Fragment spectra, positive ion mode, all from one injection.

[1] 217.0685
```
* 79.0545 -> 3 = C6H7+
* 81.0702 -> 3 = C6H9+
* 83.0495 -> 4 = C5H7O+
* 93.0699 -> 4
* 95.0493 -> 3 = C6H7O+
* 95.0857 -> 7
* 97.0649 -> 3 = C6H9O+
* 99.0442 -> 3 = C5H7O2+
* 109.0649 -> 6 = C7H9O+
* 111.0442 -> 9 = C6H7O2+
* 128.9505 -> 3
* 137.0599 -> 5
* 137.0964 -> 3
* 155.0704 -> 20
* 173.0811 -> 9
* 185.0419 -> 3 = C6H10NaO5+ loss of CH4O
* 199.0526 -> 4
* 217.0687 -> 100 = C7H14NaO6+ (precursor)
```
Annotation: C7H14NaO6+; most likely C7H14O6 as [M+Na]+. No structure assigned. Confidence 0.77. It comes off at 0.8 min.

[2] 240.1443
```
* 89.0599 -> 75 = C4H9O2+
* 97.0285 -> 76 = C5H5O2+
* 99.0442 -> 56 = C5H7O2+
* 109.0285 -> 57 = C6H5O2+
* 111.0441 -> 76 = C6H7O2+
* 127.0389 -> 99 = C6H7O3+
* 133.0865 -> 46 = C6H13O3+
* 145.0497 -> 49 = C6H9O4+ loss of C3H13NO2
* 155.0340 -> 44
* 164.0702 -> 89
* 181.0967 -> 41
* 182.0818 -> 76
* 187.0608 -> 100
* 194.0813 -> 42
* 195.1226 -> 69 = C8H19O5+ loss of CH3NO
* 205.0715 -> 90
* 222.0764 -> 63
* 222.1124 -> 43
```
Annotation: Best ion formula, uncertain: C9H22NO6+. The call may need more than this one scan. Confidence 0.80. It comes off at 0.8 min.

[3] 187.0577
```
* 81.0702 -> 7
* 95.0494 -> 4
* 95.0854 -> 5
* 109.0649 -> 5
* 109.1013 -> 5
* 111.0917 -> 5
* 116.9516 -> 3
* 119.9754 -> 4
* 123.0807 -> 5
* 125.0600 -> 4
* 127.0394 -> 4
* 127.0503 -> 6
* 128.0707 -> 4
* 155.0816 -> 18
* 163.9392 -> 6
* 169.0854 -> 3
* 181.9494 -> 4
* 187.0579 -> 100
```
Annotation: Best ion formula, uncertain: C6H12NaO5+. This scan alone may not settle the call. It comes off at 0.8 min.

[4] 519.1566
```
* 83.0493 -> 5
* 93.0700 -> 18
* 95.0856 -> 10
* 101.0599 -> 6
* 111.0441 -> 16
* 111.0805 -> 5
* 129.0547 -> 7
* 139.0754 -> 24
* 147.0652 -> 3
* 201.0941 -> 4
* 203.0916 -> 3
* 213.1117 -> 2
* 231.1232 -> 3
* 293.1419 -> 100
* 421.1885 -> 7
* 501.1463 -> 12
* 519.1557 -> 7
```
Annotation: Losses from the precursor: H2O to 501.1463. Tentative formulas, best first: C26H28N2NaO6S+ (100% of fragment height); C31H23N2O6+ (91% of fragment height). The first would be C26H28N2O6S as [M+Na]+. Under C26H28N2NaO6S+: fragment formulas: 501.1463 C26H26N2NaO5S+, 421.1885 C26H26N2NaO2+, 201.0941 C10H17O2S+, 139.0754 C8H11O2+, 129.0547 C6H9O3+, 111.0805 C7H11O+, 111.0441 C6H7O2+, 101.0599 C5H9O2+, 95.0856 C7H11+, 93.0700 C7H9+, 83.0493 C5H7O+. It comes off at 0.9 min.

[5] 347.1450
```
* 83.0492 -> 14 = C5H7O+
* 84.0809 -> 35 = C5H10N+
* 86.0966 -> 45 = C5H12N+
* 97.0284 -> 14 = C5H5O2+
* 111.0440 -> 13 = C6H7O2+
* 129.1024 -> 100 = C6H13N2O+
* 132.1021 -> 22 = C6H14NO2+
* 135.0438 -> 14 = C8H7O2+
* 140.0709 -> 12 = C7H10NO2+
* 157.0976 -> 26 = C7H13N2O2+
* 216.1348 -> 19
* 266.0687 -> 13
* 284.0782 -> 21
* 303.1194 -> 16 = C12H19N2O7+ loss of C2H4O
* 312.0740 -> 28
* 312.1106 -> 13
* 329.0801 -> 12
* 330.0843 -> 18
```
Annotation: [M+H]+ of C14H22N2O8; best candidate, uncertain: Porphyra-334, COC1=C(NC(C(=O)O)C(C)O)CC(O)(CO)CC1=NCC(=O)O. This scan alone may not settle the call. Confidence 0.67. It comes off at 0.9 min.
Structure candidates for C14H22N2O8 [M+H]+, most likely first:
  Porphyra-334, COC1=C(NC(C(=O)O)C(C)O)CC(O)(CO)CC1=NCC(=O)O 67%
  Mytilin B, COC1=C(NCC(=O)O)CC(O)(CO)CC1=NC(C(=O)O)C(C)O 7%
  COC1C(=NCC(=O)O)CC(O)(CO)CC1=NC(C(=O)O)C(C)O 4%
  other 22%

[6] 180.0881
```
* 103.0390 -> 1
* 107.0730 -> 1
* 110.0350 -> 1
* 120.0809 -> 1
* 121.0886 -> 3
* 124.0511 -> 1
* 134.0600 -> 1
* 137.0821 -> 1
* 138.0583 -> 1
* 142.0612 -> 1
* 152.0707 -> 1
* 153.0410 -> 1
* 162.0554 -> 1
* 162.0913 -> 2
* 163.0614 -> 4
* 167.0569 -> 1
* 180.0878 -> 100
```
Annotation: C7H10N5O+; most likely C7H9N5O as [M+H]+. No structure assigned. It comes off at 1.0 min.

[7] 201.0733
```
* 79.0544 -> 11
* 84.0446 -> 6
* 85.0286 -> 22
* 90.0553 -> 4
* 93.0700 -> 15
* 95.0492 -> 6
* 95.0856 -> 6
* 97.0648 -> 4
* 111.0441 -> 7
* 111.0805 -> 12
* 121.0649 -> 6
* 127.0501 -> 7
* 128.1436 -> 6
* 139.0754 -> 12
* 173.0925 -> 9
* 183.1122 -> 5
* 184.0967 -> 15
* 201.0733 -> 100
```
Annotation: Small ions: 127.0501 C5H7N2O2+, 90.0553 C3H8NO2+, 84.0446 C4H6NO+. It comes off at 1.0 min.

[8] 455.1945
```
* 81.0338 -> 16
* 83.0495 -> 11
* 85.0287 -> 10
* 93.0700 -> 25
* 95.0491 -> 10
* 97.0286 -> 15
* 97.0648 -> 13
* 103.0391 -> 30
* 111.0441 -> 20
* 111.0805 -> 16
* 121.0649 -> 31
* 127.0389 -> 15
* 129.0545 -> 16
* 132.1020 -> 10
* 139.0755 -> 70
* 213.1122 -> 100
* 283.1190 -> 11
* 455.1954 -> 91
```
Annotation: Small ions: 139.0755 C8H11O2+, 132.1020 C6H14NO2+, 129.0545 C6H9O3+, 127.0389 C6H7O3+, 121.0649 C8H9O+, 111.0805 C7H11O+, 111.0441 C6H7O2+, 103.0391 C4H7O3+, 97.0648 C6H9O+, 97.0286 C5H5O2+, 95.0491 C6H7O+, 93.0700 C7H9+, 85.0287 C4H5O2+, 83.0495 C5H7O+, 81.0338 C5H5O+. Tentative formulas, best first: C22H32ClN2O6+ (96% of fragment height). It comes off at 1.0 min.

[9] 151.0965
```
* 82.0140 -> 3
* 86.9929 -> 2
* 89.0598 -> 100 = C4H9O2+ (*CCOCCO)
* 100.0244 -> 7
* 105.0034 -> 3
* 107.0703 -> 3
* 110.0088 -> 3
* 128.0193 -> 14
* 133.0858 -> 3
* 151.0968 -> 3 = C6H15O4+ (precursor)
```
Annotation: Likely Triethylene glycol, OCCOCCOCCO (C6H14O4, [M+H]+). Class: Organooxygen compounds. Confidence 0.80. It comes off at 1.0 min.
Structure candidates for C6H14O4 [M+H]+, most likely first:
  Triethylene glycol, OCCOCCOCCO 80%
  other 20%

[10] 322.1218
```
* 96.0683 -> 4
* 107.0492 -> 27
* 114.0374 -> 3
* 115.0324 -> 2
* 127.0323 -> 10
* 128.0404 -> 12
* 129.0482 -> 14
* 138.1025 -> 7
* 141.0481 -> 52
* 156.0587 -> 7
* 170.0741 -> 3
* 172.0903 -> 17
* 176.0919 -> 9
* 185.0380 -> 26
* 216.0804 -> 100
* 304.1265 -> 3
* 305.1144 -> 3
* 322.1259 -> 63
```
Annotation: Tentative formulas, best first: C15H20N3O3S+ (83% of fragment height). The first would be C15H19N3O3S as [M+H]+. Under C15H20N3O3S+: fragments: 216.0804 C8H14N3O2S+, 185.0380 C7H9N2O2S+, 172.0903 C7H14N3S+, 156.0587 C6H10N3S+, 141.0481 C6H9N2S+, 138.1025 C7H12N3+, 129.0482 C5H9N2S+, 127.0323 C5H7N2S+, 107.0492 C7H7O+. It comes off at 1.0 min.

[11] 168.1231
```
* 89.0598 -> 100 = C4H9O2+ (*CCOCCO)
* 107.0703 -> 5 = C4H11O3+ (*OCCOCCO)
* 126.0551 -> 2
* 133.0860 -> 12 = C6H13O3+ loss of H2O + NH3
* 150.0554 -> 2
* 150.0914 -> 2
* 151.0966 -> 53 = C6H15O4+ loss of NH3
```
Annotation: Likely Triethylene glycol, OCCOCCOCCO (C6H14O4, [M+NH4]+). Class: Organooxygen compounds. Confidence 0.81. It comes off at 1.0 min.
Structure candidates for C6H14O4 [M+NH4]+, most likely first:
  Triethylene glycol, OCCOCCOCCO 81%
  other 19%

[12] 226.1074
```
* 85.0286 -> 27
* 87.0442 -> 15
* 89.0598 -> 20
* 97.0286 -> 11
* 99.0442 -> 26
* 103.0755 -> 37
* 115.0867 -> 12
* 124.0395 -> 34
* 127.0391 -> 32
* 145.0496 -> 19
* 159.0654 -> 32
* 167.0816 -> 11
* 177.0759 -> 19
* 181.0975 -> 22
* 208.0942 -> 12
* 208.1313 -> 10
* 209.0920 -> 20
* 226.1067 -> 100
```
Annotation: Tentative formulas, best first: C11H16NO4+ (65% of fragment height). The first would be C11H15NO4 as [M+H]+. Under C11H16NO4+: assigned ions: 159.0654 C7H11O4+, 145.0496 C6H9O4+, 127.0391 C6H7O3+, 124.0395 C6H6NO2+, 103.0755 C5H11O2+, 99.0442 C5H7O2+, 97.0286 C5H5O2+, 89.0598 C4H9O2+, 87.0442 C4H7O2+, 85.0286 C4H5O2+. It comes off at 1.0 min.

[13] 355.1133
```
* 101.0598 -> 11 = C5H9O2+
* 129.0547 -> 11 = C6H9O3+
* 247.1091 -> 11
* 248.0919 -> 10 = C13H14NO4+
* 275.1023 -> 12 = C14H15N2O4+ loss of CH4O4
* 291.0965 -> 22
* 292.0822 -> 12 = C14H14NO6+ loss of CH5NO2
* 293.1133 -> 16 = C14H17N2O5+ loss of CH2O3
* 309.1078 -> 21 = C14H17N2O6+ loss of CH2O2
* 319.0919 -> 32 = C15H15N2O6+ loss of 2 H2O
* 319.1297 -> 10
* 320.0779 -> 13
* 320.1155 -> 11
* 337.1030 -> 99 = C15H17N2O7+ loss of H2O
* 337.1403 -> 22
* 338.0864 -> 22 = C15H16NO8+ loss of NH3
* 338.1322 -> 21
* 355.1129 -> 100 = C15H19N2O8+ (precursor)
```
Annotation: C15H19N2O8+; most likely C15H18N2O8 as [M+H]+. No structure assigned. Confidence 0.86. It comes off at 1.1 min.

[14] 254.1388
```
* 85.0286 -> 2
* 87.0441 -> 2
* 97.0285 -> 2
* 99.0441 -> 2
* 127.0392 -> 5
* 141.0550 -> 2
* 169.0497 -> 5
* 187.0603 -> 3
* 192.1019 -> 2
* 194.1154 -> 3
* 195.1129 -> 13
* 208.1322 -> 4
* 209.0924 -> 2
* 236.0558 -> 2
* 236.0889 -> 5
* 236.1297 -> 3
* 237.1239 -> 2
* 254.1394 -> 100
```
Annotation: Best ion formula, uncertain: C13H20NO4+. It comes off at 1.1 min.

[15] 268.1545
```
* 88.1122 -> 2 = C5H14N+
* 97.0286 -> 3 = C5H5O2+
* 99.0442 -> 1 = C5H7O2+
* 113.0596 -> 1 = C6H9O2+
* 127.0392 -> 2 = C6H7O3+
* 152.0565 -> 2
* 164.0703 -> 1 = C9H10NO2+
* 178.0865 -> 2 = C10H12NO2+ loss of C4H10O2
* 183.0290 -> 1
* 191.0817 -> 2
* 208.1310 -> 2
* 222.1477 -> 2
* 223.1077 -> 3
* 250.0672 -> 3
* 250.1091 -> 4
* 250.1426 -> 2
* 251.1031 -> 4
* 268.1550 -> 100 = C14H22NO4+ (precursor)
```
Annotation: Best ion formula, uncertain: C14H22NO4+. Confidence 0.85. It comes off at 1.1 min.

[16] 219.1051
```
* 81.0701 -> 5 = C6H9+
* 83.0493 -> 14 = C5H7O+
* 91.0543 -> 4 = C7H7+
* 93.0700 -> 93 = C7H9+
* 95.0856 -> 18 = C7H11+
* 97.0649 -> 8 = C6H9O+
* 99.0441 -> 4 = C5H7O2+
* 100.0474 -> 3
* 101.0598 -> 51 = C5H9O2+
* 111.0442 -> 48 = C6H7O2+
* 111.0805 -> 27 = C7H11O+
* 121.0648 -> 4 = C8H9O+ loss of C2H10O2S
* 125.0598 -> 2
* 129.0546 -> 24 = C6H9O3+ loss of C4H10S
* 139.0754 -> 31 = C8H11O2+ loss of C2H8OS
* 147.0652 -> 8
* 157.0862 -> 4 = C8H13O3+ loss of C2H6S
* 219.1048 -> 100 = C10H19O3S+ (precursor)
```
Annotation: Best ion formula, uncertain: C10H19O3S+. The call may need more than this one scan. Confidence 0.73. It comes off at 1.1 min.

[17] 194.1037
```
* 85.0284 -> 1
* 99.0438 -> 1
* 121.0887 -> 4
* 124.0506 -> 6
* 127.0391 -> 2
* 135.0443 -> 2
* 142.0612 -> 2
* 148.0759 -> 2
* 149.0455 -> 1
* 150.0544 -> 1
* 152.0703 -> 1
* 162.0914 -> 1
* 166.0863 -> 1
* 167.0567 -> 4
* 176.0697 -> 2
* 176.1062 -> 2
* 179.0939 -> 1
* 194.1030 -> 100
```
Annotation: C8H12N5O+; most likely C8H11N5O as [M+H]+. No structure assigned. It comes off at 1.1 min.

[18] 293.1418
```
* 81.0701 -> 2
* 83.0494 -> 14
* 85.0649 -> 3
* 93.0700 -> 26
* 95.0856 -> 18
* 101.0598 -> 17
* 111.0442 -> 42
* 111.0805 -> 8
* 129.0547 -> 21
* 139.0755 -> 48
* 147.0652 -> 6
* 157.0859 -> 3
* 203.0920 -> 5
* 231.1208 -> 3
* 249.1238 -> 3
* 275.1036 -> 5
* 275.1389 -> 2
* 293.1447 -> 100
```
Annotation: Tentative formulas, best first: C13H25O5S+ (85% of fragment height). The first would be C13H24O5S as [M+H]+. Under C13H25O5S+: fragment formulas: 203.0920 C9H15O5+, 157.0859 C8H13O3+, 147.0652 C6H11O4+, 139.0755 C8H11O2+, 129.0547 C6H9O3+, 111.0805 C7H11O+, 111.0442 C6H7O2+, 101.0598 C5H9O2+, 95.0856 C7H11+, 93.0700 C7H9+, 85.0649 C5H9O+, 83.0494 C5H7O+, 81.0701 C6H9+. It comes off at 1.1 min.

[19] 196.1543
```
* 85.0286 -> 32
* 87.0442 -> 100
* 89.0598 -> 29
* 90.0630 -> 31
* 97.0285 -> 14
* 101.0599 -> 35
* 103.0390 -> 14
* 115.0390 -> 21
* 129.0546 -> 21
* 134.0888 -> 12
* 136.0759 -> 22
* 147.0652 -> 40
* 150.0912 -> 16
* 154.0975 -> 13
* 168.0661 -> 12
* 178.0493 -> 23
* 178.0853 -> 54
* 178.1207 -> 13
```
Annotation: C8H22NO4+; most likely C8H18O4 as [M+NH4]+. No structure assigned. It comes off at 1.1 min.

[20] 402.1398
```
* 88.1123 -> 22
* 104.1071 -> 18
* 120.0807 -> 23
* 231.1022 -> 16 = C14H15O3+
* 257.0811 -> 22 = C15H13O4+
* 259.0966 -> 18 = C15H15O4+
* 275.0910 -> 25 = C15H15O5+
* 303.0869 -> 40 = C16H15O6+ loss of CH9NO4
* 321.0612 -> 29 = C15H13O8+ loss of C2H11NO2
* 321.0980 -> 51 = C16H17O7+ loss of CH7NO3
* 331.0811 -> 27 = C17H15O7+ loss of H9NO3
* 339.0734 -> 23
* 339.1066 -> 26
* 349.0554 -> 21
* 349.0930 -> 69 = C17H17O8+ loss of 2 H2O + NH3
* 367.0586 -> 41
* 367.1060 -> 100
* 385.1183 -> 49
```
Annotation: The ion is C17H24NO10+. Confidence 1.00. It comes off at 1.1 min.

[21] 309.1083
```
* 111.0442 -> 7 = C6H7O2+
* 120.0808 -> 5 = C8H10N+
* 124.1121 -> 20 = C8H14N+
* 144.0655 -> 12 = C6H10NO3+
* 166.0863 -> 5 = C9H12NO2+
* 232.1177 -> 6
* 245.0950 -> 7
* 247.1087 -> 7 = C13H15N2O3+ loss of CH2O3
* 248.0914 -> 5 = C13H14NO4+ loss of CH3NO2
* 263.1021 -> 13 = C13H15N2O4+ loss of CH2O2
* 263.1397 -> 5
* 265.1182 -> 6 = C13H17N2O4+ loss of CO2
* 273.0867 -> 9 = C14H13N2O4+ loss of 2 H2O
* 291.0979 -> 34 = C14H15N2O5+ loss of H2O
* 291.1339 -> 23
* 292.0848 -> 9
* 292.1278 -> 8
* 309.1086 -> 100 = C14H17N2O6+ (precursor)
```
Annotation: C14H17N2O6+; most likely C14H16N2O6 as [M+H]+. No structure assigned. Confidence 0.70. It comes off at 1.2 min.
Structure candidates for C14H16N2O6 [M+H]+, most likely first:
  Indicaxanthin, O=C([O-])C1=CC(=CC=[N+]2CCCC2C(=O)O)CC(C(=O)O)N1 12%
  other 88%

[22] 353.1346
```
* 88.1122 -> 16 = C5H14N+
* 120.0808 -> 6 = C8H10N+
* 136.0760 -> 6 = C8H10NO+
* 166.0863 -> 9 = C9H12NO2+
* 274.1057 -> 6 = C12H18O7+•
* 289.0818 -> 8 = C14H13N2O5+ loss of C2H8O2
* 289.1171 -> 14
* 291.0971 -> 9 = C14H15N2O5+ loss of C2H6O2
* 293.1142 -> 6 = C14H17N2O5+ loss of C2H4O2
* 307.0929 -> 11 = C14H15N2O6+ loss of C2H6O
* 307.1293 -> 11 = C15H19N2O5+ loss of CH2O2
* 317.1126 -> 14 = C16H17N2O5+ loss of 2 H2O
* 318.0992 -> 8
* 335.0866 -> 28
* 335.1241 -> 46 = C16H19N2O6+ loss of H2O
* 335.1622 -> 6
* 336.1158 -> 30
* 353.1350 -> 100 = C16H21N2O7+ (precursor)
```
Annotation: Best ion formula, uncertain: C16H21N2O7+. Confidence 0.85. It comes off at 1.2 min.

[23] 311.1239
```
* 86.0967 -> 4 = C5H12N+
* 88.1123 -> 8 = C5H14N+
* 230.0806 -> 4 = C13H12NO3+ loss of CH7NO3
* 247.1095 -> 8
* 248.0906 -> 8
* 249.1238 -> 7 = C13H17N2O3+ loss of CH2O3
* 251.1035 -> 4 = C12H15N2O4+ loss of C2H4O2
* 265.1182 -> 13 = C13H17N2O4+ loss of CH2O2
* 266.1029 -> 5 = C13H16NO5+ loss of CH3NO
* 267.1353 -> 6
* 275.1021 -> 12 = C14H15N2O4+ loss of 2 H2O
* 276.0842 -> 6
* 293.0770 -> 8
* 293.1134 -> 43 = C14H17N2O5+ loss of H2O
* 293.1500 -> 11
* 294.1009 -> 10
* 294.1409 -> 4
* 311.1245 -> 100 = C14H19N2O6+ (precursor)
```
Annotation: C14H19N2O6+; most likely C14H18N2O6 as [M+H]+. No structure assigned. Confidence 0.86. It comes off at 1.2 min.

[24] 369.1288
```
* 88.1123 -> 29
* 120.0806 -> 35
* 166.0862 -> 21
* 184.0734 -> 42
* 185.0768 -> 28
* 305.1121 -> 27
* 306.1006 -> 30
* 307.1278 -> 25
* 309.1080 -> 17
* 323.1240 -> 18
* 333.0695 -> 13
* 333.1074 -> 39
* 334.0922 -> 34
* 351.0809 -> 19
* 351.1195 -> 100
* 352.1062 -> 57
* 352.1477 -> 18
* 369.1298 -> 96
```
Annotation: Losses from the precursor: H2O to 351.1195, H2O + NH3 to 334.0922, 2 H2O to 333.1074, CH2O2 + H2O to 305.1121. Small ions: 120.0806 C8H10N+, 88.1123 C5H14N+. It comes off at 1.2 min.

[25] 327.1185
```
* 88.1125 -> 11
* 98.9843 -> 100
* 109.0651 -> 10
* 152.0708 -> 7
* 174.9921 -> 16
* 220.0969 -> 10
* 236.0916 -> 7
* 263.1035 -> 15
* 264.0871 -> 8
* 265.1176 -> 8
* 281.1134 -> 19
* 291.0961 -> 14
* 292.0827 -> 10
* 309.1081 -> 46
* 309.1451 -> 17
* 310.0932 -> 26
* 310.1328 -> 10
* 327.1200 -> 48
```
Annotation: The ion is C14H19N2O7+. It comes off at 1.2 min.

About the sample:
Source given for the study: Ocean Environmental Samples
Acquired on: Q Exactive
Method: Q Exactive
Title: 220420 EcoHABMBARI0421 EnvMetabOrbi
Repository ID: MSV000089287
